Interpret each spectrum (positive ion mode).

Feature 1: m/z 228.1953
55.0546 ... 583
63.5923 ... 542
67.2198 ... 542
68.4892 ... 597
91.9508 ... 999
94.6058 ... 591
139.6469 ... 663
Ion formula C13H26NO2+; adduct and structure open. Some main peaks are unassigned, so the spectrum may be mixed. Elutes at 27.9 min. Collision energy 53.

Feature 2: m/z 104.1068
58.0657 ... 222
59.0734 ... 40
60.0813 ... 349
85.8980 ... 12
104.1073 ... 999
[M]+ of C5H14NO; best candidate, uncertain: Choline, C[N+](C)(C)CCO. Elutes at 28.0 min. Collision energy 53.
Structure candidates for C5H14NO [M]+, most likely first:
67% Choline, C[N+](C)(C)CCO
33% something else
Fragment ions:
m/z 104.1073 C5H14NO+ precursor
m/z 60.0813 C3H10N+
m/z 58.0657 C3H8N+

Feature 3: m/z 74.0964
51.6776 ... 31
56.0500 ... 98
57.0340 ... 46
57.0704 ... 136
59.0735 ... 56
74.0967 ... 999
C4H12N+; most likely C4H11N as [M+H]+. No structure assigned. Elutes at 28.0 min. Collision energy 53.
Structure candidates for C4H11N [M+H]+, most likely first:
39% N-Butylamine, CCCCN
8% Isobutylamine, CC(C)CN
3% Diethylamine, CCNCC
50% something else
Fragment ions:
m/z 74.0967 C4H12N+ precursor
m/z 57.0704 C4H9+

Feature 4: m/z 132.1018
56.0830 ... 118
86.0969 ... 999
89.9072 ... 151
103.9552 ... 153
C6H14NO2+; most likely C6H13NO2 as [M+H]+. No structure assigned. Elutes at 28.0 min. Collision energy 53.
Structure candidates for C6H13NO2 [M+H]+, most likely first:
27% Isoleucine, CCC(C)C(N)C(=O)O
5% Leucine, CC(C)CC(N)C(=O)O
68% something else
Fragment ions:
m/z 86.0969 C5H12N+

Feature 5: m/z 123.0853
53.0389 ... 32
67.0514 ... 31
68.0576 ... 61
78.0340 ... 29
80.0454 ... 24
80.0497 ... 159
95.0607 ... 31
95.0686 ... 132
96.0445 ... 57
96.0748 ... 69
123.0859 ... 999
Precursor loses HCN to 96.0748. Formula: undetermined. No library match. Elutes at 28.0 min. Collision energy 53.

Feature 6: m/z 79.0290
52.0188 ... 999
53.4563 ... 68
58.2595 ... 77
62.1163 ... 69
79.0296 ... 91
C4H3N2+; most likely C4H2N2 as [M+H]+. No structure assigned. This scan alone may not settle the call. Elutes at 28.0 min. Collision energy 53.
Fragment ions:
m/z 79.0296 C4H3N2+ precursor
m/z 52.0188 C3H2N+

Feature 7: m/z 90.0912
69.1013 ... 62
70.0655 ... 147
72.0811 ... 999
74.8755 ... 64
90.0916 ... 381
Tentative composition C4H12NO+. The spectrum may be mixed. Elutes at 28.0 min. Collision energy 53.
Structure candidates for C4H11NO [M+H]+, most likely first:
18% Dimethylethanolamine, CN(C)CCO
4% 2-(ethylamino)ethanol, CCNCCO
78% something else
Fragment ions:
m/z 90.0916 C4H12NO+ precursor
m/z 72.0811 C4H10N+

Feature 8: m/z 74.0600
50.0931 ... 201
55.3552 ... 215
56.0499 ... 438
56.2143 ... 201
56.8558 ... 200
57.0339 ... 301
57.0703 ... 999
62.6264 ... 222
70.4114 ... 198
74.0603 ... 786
C3H8NO+; most likely C3H7NO as [M+H]+. No structure assigned. The spectrum may be mixed. Elutes at 28.0 min. Collision energy 53.

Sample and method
Source: Rattus norvegicus
Mass spectrometer: Thermo Q Exactive Orbitrap
This injection: material: serum; treatment: vehicle (saline); time: 3 weeks treatment; health: chronic social isolation (depression model); group: Chronic social isolation; chromatography: HILIC; SeQuant ZIC-HILIC (150 x 2.1mm,5um)
Dataset: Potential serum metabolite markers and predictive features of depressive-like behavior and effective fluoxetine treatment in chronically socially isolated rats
